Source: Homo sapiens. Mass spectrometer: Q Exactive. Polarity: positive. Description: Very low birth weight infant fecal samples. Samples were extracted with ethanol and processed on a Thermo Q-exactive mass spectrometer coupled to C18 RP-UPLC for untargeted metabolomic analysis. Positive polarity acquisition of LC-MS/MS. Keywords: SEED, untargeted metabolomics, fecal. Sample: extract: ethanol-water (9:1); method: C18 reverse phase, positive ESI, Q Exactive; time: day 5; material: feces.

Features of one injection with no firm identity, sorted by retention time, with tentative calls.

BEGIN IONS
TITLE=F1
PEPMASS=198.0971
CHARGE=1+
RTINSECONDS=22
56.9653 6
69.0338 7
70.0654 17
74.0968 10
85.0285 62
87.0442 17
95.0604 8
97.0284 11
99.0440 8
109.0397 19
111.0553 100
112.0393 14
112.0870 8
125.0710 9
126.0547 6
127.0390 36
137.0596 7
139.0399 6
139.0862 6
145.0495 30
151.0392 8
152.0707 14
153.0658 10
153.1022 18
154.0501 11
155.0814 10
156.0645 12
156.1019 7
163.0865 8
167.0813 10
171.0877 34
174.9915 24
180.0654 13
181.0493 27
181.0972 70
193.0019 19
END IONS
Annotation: Best ion formula, uncertain: C6H16NO6+. A better scan would help confirm this.

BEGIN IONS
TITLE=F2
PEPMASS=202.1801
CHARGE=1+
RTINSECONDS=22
62.0605 17 C2H8NO+ loss of C9H16O
70.0654 4 C4H8N+ loss of C7H16O2
71.0607 2
81.0700 2 C6H9+ loss of C5H15NO2
85.0649 2 C5H9O+ loss of C6H15NO
100.0757 47 C5H10NO+ loss of C6H14O
102.0913 41 C5H12NO+ loss of C6H12O
103.0947 2
116.0706 2 C5H10NO2+ loss of C6H14
125.1073 2
126.0913 5
143.1180 2
146.1176 2 C7H16NO2+ loss of C4H8
185.1280 2
202.1800 100 C11H24NO2+ (precursor)
END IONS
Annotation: Tentatively 4-Hydroxy-1-(2-hydroxyethyl)-2,2,6,6-tetramethylpiperidine, CC1(C)CC(O)CC(C)(C)N1CCO or a related isomer (C11H23NO2, [M+H]+). Confidence 0.55.
Possible structures for C11H23NO2 [M+H]+ (probability): 4-Hydroxy-1-(2-hydroxyethyl)-2,2,6,6-tetramethylpiperidine, CC1(C)CC(O)CC(C)(C)N1CCO, p=27% | not listed, p=73%

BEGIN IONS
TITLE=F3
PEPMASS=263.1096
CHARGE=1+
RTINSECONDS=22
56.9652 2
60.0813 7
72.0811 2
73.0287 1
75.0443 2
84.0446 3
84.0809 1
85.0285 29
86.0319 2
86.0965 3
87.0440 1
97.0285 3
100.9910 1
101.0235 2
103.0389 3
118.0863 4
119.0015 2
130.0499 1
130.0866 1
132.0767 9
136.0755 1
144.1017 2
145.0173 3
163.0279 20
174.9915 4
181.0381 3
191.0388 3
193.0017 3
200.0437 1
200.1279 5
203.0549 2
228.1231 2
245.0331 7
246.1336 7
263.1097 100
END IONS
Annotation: Low-mass fragments fit 118.0863 C5H12NO2+, 86.0965 C5H12N+, 85.0285 C4H5O2+, 75.0443 C3H7O2+, 73.0287 C3H5O2+, 60.0813 C3H10N+. Commonly read as 85.0285 (the acylcarnitine marker), though other structures fit.

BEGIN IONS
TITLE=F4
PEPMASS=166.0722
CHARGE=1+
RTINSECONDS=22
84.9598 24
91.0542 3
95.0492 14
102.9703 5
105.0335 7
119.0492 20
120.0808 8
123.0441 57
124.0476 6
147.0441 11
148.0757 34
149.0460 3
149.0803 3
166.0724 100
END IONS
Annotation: Best ion formula, uncertain: C6H8N5O+. Another ion of the same compound would help confirm this.

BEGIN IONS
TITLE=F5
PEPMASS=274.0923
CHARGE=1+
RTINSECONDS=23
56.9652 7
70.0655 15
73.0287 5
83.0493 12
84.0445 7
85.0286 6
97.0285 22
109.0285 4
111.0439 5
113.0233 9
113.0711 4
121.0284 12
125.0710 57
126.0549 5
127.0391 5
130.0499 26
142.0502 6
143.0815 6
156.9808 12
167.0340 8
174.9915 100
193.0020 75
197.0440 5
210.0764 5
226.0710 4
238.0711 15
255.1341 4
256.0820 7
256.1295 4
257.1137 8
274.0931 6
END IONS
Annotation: The ion is C11H16NO7+. A better scan would help confirm this.

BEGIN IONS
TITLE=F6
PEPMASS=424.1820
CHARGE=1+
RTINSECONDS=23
85.0286 6 C4H5O2+
121.0649 5 C8H9O+
132.1019 4
149.0599 13 C9H9O2+
155.0708 5 C8H11O3+
167.0704 96 C9H11O3+
168.0738 10
177.0547 65 C10H9O3+
178.0584 7
197.0817 4 C10H13O4+
209.0811 60 C11H13O4+
210.0844 7
227.0916 100 C11H15O5+ loss of C6H15NO6
228.0950 13
END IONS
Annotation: Tentatively COc1cc(C(O)C(CO)OC2OC(CO)C(O)C(O)C2O)cc(OC)c1O or a related isomer (C17H26O11, [M+NH4]+). Confidence 0.51.
Possible structures for C17H26O11 [M+NH4]+ (probability): COc1cc(C(O)C(O)CO)cc(OC)c1OC1OC(CO)C(O)C(O)C1O, p=15% | COc1cc(C(O)C(CO)OC2OC(CO)C(O)C(O)C2O)cc(OC)c1O, p=13% | COc1cc(C(OC2OC(CO)C(O)C(O)C2O)C(O)CO)cc(OC)c1O, p=12% | COc1cc(C(O)C(O)COC2OC(CO)C(O)C(O)C2O)cc(OC)c1O, p=3% | not listed, p=57%

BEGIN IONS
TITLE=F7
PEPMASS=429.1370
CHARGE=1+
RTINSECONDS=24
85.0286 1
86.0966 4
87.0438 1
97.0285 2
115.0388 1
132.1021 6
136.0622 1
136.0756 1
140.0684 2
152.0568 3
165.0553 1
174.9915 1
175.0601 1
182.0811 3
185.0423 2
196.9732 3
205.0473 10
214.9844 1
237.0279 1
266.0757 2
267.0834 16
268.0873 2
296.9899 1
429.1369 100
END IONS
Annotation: Precursor loses C6H10O5 to 267.0834. Low-mass fragments fit 115.0388 C5H7O3+, 86.0966 C5H12N+. Commonly read as 86.0966 (leucine or isoleucine immonium), though other structures fit.

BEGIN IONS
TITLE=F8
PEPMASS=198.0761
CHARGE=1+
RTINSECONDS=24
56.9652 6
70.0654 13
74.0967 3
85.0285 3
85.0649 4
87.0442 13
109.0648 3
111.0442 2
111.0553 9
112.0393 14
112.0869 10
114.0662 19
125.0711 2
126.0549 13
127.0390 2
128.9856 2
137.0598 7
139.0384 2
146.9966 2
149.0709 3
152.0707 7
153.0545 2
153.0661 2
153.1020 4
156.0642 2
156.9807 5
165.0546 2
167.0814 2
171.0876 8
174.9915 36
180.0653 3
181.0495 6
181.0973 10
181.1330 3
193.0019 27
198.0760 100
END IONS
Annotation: Reads as calcium adduct ion (CaC3H16N3O4+). Confidence 0.56.

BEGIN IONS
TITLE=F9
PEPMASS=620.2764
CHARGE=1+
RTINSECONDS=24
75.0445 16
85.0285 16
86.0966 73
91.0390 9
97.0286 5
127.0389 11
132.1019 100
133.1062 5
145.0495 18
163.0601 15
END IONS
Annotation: Formula candidates: C24H46NO17+ (84% of fragment height). Low-mass fragments fit 91.0390 C3H7O3+, 86.0966 C5H12N+, 85.0285 C4H5O2+, 75.0445 C3H7O2+. Commonly read as 86.0966 (leucine or isoleucine immonium), though other structures fit.

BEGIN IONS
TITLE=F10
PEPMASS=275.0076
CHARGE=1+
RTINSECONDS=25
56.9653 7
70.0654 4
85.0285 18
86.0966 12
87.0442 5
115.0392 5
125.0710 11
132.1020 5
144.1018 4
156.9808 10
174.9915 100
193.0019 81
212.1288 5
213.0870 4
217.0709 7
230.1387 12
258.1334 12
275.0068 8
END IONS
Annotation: Likely metal adduct ion. Confidence 0.89.

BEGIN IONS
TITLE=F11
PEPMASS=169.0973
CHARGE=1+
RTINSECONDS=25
69.0451 7 C3H5N2+ loss of C5H8O2
70.0655 41 C4H8N+ loss of C4H5NO2
84.0810 4 C5H10N+ loss of C3H3NO2
89.0598 100
90.0631 6
107.0703 5
109.0286 6 C6H5O2+ loss of C2H8N2
109.0760 8 C6H9N2+ loss of C2H4O2
123.0917 5 C7H11N2+ loss of CH2O2
126.1026 6
130.9819 5
133.0860 10
141.0548 7
144.9976 11
150.0915 5
151.0864 25 C8H11N2O+ loss of H2O
151.0967 41
169.0971 60 C8H13N2O2+ (precursor)
END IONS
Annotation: C8H13N2O2+; most likely C8H12N2O2 as [M+H]+. No structure assigned. Confidence 0.70.

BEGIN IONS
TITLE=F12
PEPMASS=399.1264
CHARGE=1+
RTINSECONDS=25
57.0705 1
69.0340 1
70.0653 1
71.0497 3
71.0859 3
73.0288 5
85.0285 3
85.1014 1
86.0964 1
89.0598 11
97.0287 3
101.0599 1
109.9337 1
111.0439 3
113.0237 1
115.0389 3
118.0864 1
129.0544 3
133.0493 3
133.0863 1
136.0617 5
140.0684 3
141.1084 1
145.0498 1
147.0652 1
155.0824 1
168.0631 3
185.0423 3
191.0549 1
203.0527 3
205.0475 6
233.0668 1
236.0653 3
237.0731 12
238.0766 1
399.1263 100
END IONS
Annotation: Precursor loses C6H10O5 to 237.0731. Low-mass fragments fit 118.0864 C5H12NO2+, 115.0389 C5H7O3+, 113.0237 C5H5O3+, 89.0598 C4H9O2+, 86.0964 C5H12N+, 85.1014 C6H13+, 85.0285 C4H5O2+, 73.0288 C3H5O2+, 71.0859 C5H11+, 71.0497 C4H7O+, 70.0653 C4H8N+, 69.0340 C4H5O+, 57.0705 C4H9+. Commonly read as 89.0598 (polyethylene glycol unit), though other structures fit.

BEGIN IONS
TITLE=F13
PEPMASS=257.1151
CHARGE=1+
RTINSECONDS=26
70.0654 7 C4H8N+ loss of C7H9NO5
82.0653 5 C5H8N+ loss of C6H9NO5
84.0809 3 C5H10N+ loss of C6H7NO5
84.9599 3
85.0285 15 C4H5O2+ loss of C7H12N2O3
86.0965 3 C5H12N+ loss of C6H5NO5
89.0598 4 C4H9O2+ loss of C7H8N2O3
97.0284 3 C5H5O2+ loss of C6H12N2O3
98.0601 3 C5H8NO+ loss of C6H9NO4
100.0757 3 C5H10NO+ loss of C6H7NO4
108.0444 20 C6H6NO+ loss of C5H11NO4
114.0662 5
115.9643 3
124.0394 2 C6H6NO2+ loss of C5H11NO3
125.0710 50 C6H9N2O+ loss of C5H8O4
126.0550 29 C6H8NO2+ loss of C5H9NO3
127.0584 3
129.1021 4 C6H13N2O+ loss of C5H4O4
133.0858 4 C6H13O3+ loss of C5H4N2O2
140.0687 6
149.0237 5 C8H5O3+ loss of C3H12N2O2
165.0546 3 C9H9O3+ loss of C2H8N2O2
169.0974 5 C8H13N2O2+ loss of C3H4O3
170.0575 8 C8H10O4+•
179.0338 4 C9H7O4+ loss of C2H10N2O
195.1126 3 C10H15N2O2+ loss of CH2O3
212.1281 3
216.0536 3
234.0646 4
238.1062 3
239.1384 11
240.0866 39 C11H14NO5+ loss of NH3
241.0911 5
257.1129 100 C11H17N2O5+ (precursor)
END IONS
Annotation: Best ion formula, uncertain: C11H17N2O5+. A better scan would help confirm this. Confidence 0.76.
Possible structures for C11H16N2O5 [M+H]+ (probability): 1-(beta-Ribofuranosyl)-1,4-dihydronicotinamide, NC(=O)C1=CN(C2OC(CO)C(O)C2O)C=CC1, p=40% | NC(=O)C1=CN(C2(O)COC(CO)C2O)C=CC1, p=3% | not listed, p=57%

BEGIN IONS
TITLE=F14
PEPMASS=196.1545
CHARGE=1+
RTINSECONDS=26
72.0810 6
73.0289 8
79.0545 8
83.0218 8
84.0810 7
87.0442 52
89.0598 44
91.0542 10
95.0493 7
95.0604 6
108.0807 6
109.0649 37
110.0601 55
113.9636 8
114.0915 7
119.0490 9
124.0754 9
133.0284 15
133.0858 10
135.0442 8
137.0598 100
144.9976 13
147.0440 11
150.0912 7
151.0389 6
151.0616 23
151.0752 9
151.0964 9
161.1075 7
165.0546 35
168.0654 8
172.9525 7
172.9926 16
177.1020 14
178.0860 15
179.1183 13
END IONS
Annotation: Best ion formula, uncertain: C8H22NO4+. Some main peaks are unassigned, so the spectrum may be mixed.

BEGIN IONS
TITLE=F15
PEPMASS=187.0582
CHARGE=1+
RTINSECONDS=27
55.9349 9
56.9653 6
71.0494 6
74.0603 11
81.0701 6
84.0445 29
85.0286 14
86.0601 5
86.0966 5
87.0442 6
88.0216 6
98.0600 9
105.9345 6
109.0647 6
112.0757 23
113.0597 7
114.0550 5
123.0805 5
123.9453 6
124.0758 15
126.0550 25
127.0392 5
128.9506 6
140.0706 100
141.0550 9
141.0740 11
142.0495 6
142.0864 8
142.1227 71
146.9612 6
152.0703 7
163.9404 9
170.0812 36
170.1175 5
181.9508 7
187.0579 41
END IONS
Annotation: Best ion formula, uncertain: C6H12NaO5+. The call may need more than this one scan. Some main peaks are unassigned, so the spectrum may be mixed.

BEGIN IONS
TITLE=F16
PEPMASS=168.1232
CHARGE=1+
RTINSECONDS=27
69.0451 8
70.0655 11
84.9598 33
89.0598 100 C4H9O2+ loss of C2H9NO2
90.0631 6
102.9703 7
105.0335 4
107.0703 5 C4H11O3+ loss of C2H7NO
130.9818 4
133.0859 10 C6H13O3+ loss of H2O + NH3
141.0548 5
144.9976 8
149.1074 11
150.0915 6
151.0865 6
151.0967 47 C6H15O4+ loss of NH3
END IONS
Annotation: [M+NH4]+ of C6H14O4, probably Triethylene glycol, OCCOCCOCCO. Class: Organooxygen compounds. Confidence 0.78.
Possible structures for C6H14O4 [M+NH4]+ (probability): Triethylene glycol, OCCOCCOCCO, p=78% | not listed, p=22%
